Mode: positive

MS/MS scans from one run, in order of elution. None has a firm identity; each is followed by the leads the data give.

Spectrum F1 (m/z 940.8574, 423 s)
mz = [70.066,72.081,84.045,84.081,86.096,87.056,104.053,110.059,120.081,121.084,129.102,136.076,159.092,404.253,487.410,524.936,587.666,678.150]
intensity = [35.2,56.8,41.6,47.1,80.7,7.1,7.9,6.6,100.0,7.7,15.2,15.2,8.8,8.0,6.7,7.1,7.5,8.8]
Fragments with one fitting formula: 159.092 C10H11N2+, 136.076 C8H10NO+, 129.102 C6H13N2O+, 120.081 C8H10N+, 87.056 C3H7N2O+, 86.096 C5H12N+, 84.081 C5H10N+, 84.045 C4H6NO+, 72.081 C4H10N+, 70.066 C4H8N+. Often a marker: 136.076 (tyrosine immonium), 120.081 (phenylalanine immonium), 86.096 (leucine or isoleucine immonium); isomers are possible. No formula scored well. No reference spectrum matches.

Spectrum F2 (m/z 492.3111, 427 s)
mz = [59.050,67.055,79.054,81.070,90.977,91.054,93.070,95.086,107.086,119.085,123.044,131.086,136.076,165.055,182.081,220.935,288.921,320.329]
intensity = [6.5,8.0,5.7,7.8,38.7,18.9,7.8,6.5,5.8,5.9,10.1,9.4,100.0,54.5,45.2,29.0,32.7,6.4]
Tentatively the lipid FA 22:6 amide of tyrosine (C31H41NO4, [M+H]+). Estimated probability 0.58.
Fragment ions: m/z 182.081 C9H12NO3+; m/z 165.055 C9H9O3+; m/z 136.076 C8H10NO+; m/z 131.086 C10H11+; m/z 123.044 C7H7O2+; m/z 119.085 C9H11+; m/z 107.086 C8H11+; m/z 95.086 C7H11+; m/z 93.070 C7H9+; m/z 91.054 C7H7+; m/z 81.070 C6H9+; m/z 79.054 C6H7+; m/z 67.055 C5H7+; m/z 59.050 C3H7O+

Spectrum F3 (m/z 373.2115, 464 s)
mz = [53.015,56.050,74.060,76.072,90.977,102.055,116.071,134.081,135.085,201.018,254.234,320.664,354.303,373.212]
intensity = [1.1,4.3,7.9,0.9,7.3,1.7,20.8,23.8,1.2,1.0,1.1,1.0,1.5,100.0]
Fragments with one fitting formula: 134.081 C5H12NO3+, 116.071 C5H10NO2+, 102.055 C4H8NO2+, 74.060 C3H8NO+, 56.050 C3H6N+. Tentative formulas, best first: C21H29N2O4+ 0.47. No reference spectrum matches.
